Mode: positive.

MsmsSpectrum(Spectrum=1, PrecursorMz=593.3334, x=np.array([343.1649, 344.1722, 345.1760, 346.1794, 468.2498, 469.2555, 470.2606, 591.3179, 593.3342]), RelativeIntensity=np.array([789, 1000, 244, 32, 283, 212, 80, 63, 504]), label=["C19H23N2O4+", "C19H24N2O4+•", "", "", "C26H34N3O5+", "C26H35N3O5+•", "", "", "precursor"])
-> Ion C33H45N4O6+, likely [M+H]+ of C33H44N4O6; structure open. Class: Tetrapyrroles and derivatives. Observed at 4.5 min.
Candidates for C33H44N4O6 [M+H]+, with the chance of each: CCC1=C(C)C(Cc2[nH]c(C=C3N=C(CC4NC(=O)C(C)C4CC)C(C)=C3CCC(=O)O)c(CCC(=O)O)c2C)NC1=O (in silico), p=0.16; other, p=0.84

MsmsSpectrum(Spectrum=2, PrecursorMz=309.0862, x=np.array([108.0458, 156.0130, 156.0775, 205.0762, 206.0827, 207.0897, 217.0755, 232.0630, 235.0866, 263.0814, 264.0821, 265.0864, 281.0928, 309.0877]), RelativeIntensity=np.array([30, 31, 80, 63, 149, 56, 42, 34, 87, 1000, 137, 31, 78, 52]), label=["", "", "", "C14H9N2+", "C14H10N2+•", "", "C15H9N2+", "", "C15H11N2O+", "C16H11N2O2+", "", "", "C16H13N2O3+", "precursor"])
-> [M+H]+ of C17H12N2O4, probably Flazin, O=C(O)c1cc2c([nH]c3ccccc32)c(-c2ccc(CO)o2)n1. Class: Harmala alkaloids. Observed at 4.5 min.
Candidates for C17H12N2O4 [M+H]+, with the chance of each: Flazin, O=C(O)c1cc2c([nH]c3ccccc32)c(-c2ccc(CO)o2)n1, p=0.80; other, p=0.20

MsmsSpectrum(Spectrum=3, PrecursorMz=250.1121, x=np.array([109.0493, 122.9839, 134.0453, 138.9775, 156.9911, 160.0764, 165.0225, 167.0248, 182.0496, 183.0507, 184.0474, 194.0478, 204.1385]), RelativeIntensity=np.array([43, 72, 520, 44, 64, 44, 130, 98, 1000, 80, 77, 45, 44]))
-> Mass differences fit C5H8 to 182.0496. Observed at 4.9 min.

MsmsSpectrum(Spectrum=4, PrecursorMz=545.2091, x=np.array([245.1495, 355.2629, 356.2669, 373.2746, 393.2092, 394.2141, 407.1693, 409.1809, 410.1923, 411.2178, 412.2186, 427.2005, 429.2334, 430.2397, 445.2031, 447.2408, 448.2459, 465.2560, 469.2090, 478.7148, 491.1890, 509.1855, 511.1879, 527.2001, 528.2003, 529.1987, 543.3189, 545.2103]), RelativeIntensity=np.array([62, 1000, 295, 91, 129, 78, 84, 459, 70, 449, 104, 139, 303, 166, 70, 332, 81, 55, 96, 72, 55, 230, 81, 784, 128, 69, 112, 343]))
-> Mass differences fit H2O to 527.2001. Formula candidates: C23H37N4O7S2+ 0.11. Observed at 5.0 min.

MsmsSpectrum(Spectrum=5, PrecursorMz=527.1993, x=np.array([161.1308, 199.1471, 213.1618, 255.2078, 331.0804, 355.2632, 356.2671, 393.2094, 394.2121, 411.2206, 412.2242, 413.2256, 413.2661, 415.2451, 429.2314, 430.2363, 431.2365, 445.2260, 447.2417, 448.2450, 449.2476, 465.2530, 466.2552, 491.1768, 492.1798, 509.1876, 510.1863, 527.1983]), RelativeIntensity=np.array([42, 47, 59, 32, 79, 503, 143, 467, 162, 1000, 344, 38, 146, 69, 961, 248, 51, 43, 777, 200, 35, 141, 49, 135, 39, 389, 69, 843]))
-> Mass differences fit H2O to 509.1876, 2 H2O to 491.1768, SO3 to 447.2417. Observed at 5.0 min.

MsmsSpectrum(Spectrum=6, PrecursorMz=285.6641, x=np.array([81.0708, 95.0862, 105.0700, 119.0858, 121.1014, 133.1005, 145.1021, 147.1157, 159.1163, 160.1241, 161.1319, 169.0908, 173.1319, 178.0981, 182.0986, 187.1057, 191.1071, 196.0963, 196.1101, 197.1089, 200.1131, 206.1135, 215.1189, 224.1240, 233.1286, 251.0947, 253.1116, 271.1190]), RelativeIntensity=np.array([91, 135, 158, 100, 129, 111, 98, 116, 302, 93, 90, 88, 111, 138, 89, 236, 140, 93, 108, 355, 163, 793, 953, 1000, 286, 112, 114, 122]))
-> No annotation. Observed at 5.2 min.

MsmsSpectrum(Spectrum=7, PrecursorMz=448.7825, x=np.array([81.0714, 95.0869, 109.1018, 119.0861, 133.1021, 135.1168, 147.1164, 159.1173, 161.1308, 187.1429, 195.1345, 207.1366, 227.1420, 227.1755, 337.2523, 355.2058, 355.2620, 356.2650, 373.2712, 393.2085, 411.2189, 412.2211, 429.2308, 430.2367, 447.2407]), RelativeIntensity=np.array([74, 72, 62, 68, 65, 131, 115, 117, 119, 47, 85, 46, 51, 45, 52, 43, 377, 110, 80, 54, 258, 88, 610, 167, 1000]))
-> Small ions: 159.1173 C12H15+, 147.1164 C11H15+, 135.1168 C10H15+, 119.0861 C9H11+, 109.1018 C8H13+. Observed at 5.3 min.

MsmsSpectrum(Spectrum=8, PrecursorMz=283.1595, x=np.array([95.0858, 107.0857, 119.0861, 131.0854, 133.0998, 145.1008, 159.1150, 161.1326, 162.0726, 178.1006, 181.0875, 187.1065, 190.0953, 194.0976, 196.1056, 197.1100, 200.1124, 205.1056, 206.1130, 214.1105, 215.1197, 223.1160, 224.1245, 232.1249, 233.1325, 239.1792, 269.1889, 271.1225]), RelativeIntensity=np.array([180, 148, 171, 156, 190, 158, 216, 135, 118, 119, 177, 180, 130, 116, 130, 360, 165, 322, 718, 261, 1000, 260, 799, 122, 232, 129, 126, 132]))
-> Small ions: 119.0861 C9H11+, 95.0858 C7H11+. Observed at 5.3 min.

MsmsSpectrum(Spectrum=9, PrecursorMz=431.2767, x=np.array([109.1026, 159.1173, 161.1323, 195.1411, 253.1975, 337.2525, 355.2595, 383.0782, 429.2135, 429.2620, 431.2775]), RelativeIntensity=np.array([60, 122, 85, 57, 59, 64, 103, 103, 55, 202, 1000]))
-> Ion formula C24H40NaO5+; adduct and structure open. Observed at 5.3 min.

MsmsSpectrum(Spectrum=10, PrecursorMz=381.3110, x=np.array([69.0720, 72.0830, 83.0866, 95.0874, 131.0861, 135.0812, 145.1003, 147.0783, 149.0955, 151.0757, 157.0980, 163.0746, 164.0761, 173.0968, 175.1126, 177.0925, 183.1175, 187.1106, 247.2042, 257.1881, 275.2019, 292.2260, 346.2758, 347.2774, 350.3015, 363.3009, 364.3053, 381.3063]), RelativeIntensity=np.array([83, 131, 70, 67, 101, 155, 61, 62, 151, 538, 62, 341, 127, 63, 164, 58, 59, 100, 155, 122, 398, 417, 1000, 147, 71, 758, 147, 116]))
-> Mass differences fit H2O to 363.3009. Small ions: 151.0757 C9H11O2+, 145.1003 C11H13+, 131.0861 C10H11+. Observed at 5.5 min.

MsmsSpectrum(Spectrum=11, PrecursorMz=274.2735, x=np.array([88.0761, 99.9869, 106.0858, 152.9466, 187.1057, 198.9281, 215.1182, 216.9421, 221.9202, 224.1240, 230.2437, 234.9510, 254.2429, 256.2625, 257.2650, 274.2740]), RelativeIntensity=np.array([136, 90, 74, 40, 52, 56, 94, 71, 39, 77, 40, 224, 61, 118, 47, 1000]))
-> Ion formula C16H36NO2+; adduct and structure open. Observed at 5.7 min.

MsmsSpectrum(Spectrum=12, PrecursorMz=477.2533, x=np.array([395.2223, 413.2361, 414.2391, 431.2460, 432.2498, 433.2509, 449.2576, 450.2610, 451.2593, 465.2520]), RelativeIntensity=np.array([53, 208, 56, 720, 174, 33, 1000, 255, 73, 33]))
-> Mass differences fit CO to 449.2576, CH2O2 + H2O to 413.2361. Observed at 5.8 min.

MsmsSpectrum(Spectrum=13, PrecursorMz=387.2895, x=np.array([95.0861, 105.0702, 107.0858, 109.1011, 119.0851, 121.1007, 131.0850, 133.1013, 135.1164, 145.1009, 147.1172, 149.1325, 159.1164, 161.1318, 163.1110, 171.1162, 173.1325, 175.1116, 175.1468, 177.1266, 185.1320, 187.1454, 199.1473, 207.1361, 213.1638, 337.2527, 369.2785, 370.2808]), RelativeIntensity=np.array([214, 386, 282, 214, 358, 267, 227, 446, 369, 303, 611, 272, 1000, 912, 232, 172, 460, 247, 307, 243, 207, 162, 220, 164, 350, 274, 946, 279]), label=["C7H11+", "C8H9+", "C8H11+", "C8H13+", "C9H11+", "C9H13+", "C10H11+", "C10H13+", "C10H15+", "C11H13+", "C11H15+", "C11H17+", "C12H15+", "C12H17+", "C11H15O+", "C13H15+", "C13H17+", "C12H15O+", "", "C12H17O+", "C14H17+", "", "C15H19+", "", "C16H21+", "C24H33O+", "C25H37O2+", ""])
-> Likely COC(=O)CCC(C)C1CCC2C3C(O)C(O)C4CC(O)CCC4(C)C3CCC12C or a close isomer (C25H42O5, [M+H-2H2O]+). Class: Steroids and steroid derivatives. Observed at 5.9 min.
Candidates, with the chance of each: COC(=O)CCC(C)C1CCC2C3C(O)C(O)C4CC(O)CCC4(C)C3CCC12C as [M+H-2H2O]+, p=0.23; COC(=O)CCC(C)C1CCC2C3C(O)CC4(O)CC(O)CCC4(C)C3CCC12C as [M+H-2H2O]+, p=0.08; COC(=O)CCC(C)C1CCC2C3CC(=O)C4CC(O)CCC4(C)C3CCC12C as [M+H-H2O]+, p=0.04; other, p=0.65

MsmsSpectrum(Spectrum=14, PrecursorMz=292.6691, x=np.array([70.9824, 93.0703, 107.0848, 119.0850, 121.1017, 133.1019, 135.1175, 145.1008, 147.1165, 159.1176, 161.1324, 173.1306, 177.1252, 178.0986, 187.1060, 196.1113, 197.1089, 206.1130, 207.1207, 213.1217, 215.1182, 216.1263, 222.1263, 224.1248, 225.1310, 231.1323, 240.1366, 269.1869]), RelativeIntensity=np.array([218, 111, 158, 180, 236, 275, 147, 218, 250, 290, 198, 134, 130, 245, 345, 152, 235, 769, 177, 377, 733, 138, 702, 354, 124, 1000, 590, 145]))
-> Unknown. Observed at 6.0 min.

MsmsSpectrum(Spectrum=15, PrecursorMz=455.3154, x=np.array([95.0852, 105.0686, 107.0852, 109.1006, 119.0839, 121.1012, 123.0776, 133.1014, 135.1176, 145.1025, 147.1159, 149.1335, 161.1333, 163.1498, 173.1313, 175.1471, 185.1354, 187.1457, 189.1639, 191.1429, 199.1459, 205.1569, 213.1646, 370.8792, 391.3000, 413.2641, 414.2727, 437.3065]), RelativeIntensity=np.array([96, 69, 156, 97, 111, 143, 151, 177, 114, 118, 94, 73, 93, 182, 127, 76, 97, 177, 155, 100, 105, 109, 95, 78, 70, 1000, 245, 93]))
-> Tentative composition C29H43O4+. Much of the strong signal is not assigned to this ion. Observed at 6.0 min.

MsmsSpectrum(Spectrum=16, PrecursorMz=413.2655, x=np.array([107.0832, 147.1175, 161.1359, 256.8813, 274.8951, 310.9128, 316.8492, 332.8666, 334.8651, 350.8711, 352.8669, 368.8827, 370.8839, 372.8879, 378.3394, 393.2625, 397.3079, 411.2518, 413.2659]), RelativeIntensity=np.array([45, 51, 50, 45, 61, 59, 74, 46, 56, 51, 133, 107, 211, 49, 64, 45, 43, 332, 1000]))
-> Ion formula C24H38NaO4+; adduct and structure open. This scan alone may not settle the call. Observed at 6.1 min.

MsmsSpectrum(Spectrum=17, PrecursorMz=453.3186, x=np.array([115.0365, 337.2039, 453.3181]), RelativeIntensity=np.array([142, 55, 1000]), label=["C3H8NaO3+", "", "precursor"])
-> Tentative composition C24H46NaO6+. This scan alone may not settle the call. Observed at 7.2 min.
Candidates for C24H46O6 [M+Na]+, with the chance of each: Sorbitan stearate, CCCCCCCCCCCCCCCCCC(=O)OCC(O)C1OCC(O)C1O, p=0.35; other, p=0.65

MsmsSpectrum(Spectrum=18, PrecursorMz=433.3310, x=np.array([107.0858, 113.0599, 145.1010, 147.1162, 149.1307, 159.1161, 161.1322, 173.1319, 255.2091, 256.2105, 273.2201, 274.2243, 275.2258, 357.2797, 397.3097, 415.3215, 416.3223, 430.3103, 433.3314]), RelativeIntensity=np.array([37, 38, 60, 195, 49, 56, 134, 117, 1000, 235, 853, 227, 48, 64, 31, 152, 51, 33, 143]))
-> Ion formula C27H45O4+; adduct and structure open. Observed at 7.4 min.

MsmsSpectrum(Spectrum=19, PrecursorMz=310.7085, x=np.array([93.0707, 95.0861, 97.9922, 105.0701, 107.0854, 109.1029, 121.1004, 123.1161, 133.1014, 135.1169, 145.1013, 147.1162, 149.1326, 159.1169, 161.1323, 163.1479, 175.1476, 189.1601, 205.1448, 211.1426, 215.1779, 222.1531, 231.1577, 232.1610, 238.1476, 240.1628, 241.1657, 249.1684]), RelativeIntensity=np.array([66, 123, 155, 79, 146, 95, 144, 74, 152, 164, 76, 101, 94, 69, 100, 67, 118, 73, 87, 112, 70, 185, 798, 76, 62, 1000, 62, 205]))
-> Small ions: 107.0854 C8H11+, 105.0701 C8H9+, 95.0861 C7H11+. Observed at 7.6 min.

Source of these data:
Organism: Mus musculus
MS platform: maXis
Preparation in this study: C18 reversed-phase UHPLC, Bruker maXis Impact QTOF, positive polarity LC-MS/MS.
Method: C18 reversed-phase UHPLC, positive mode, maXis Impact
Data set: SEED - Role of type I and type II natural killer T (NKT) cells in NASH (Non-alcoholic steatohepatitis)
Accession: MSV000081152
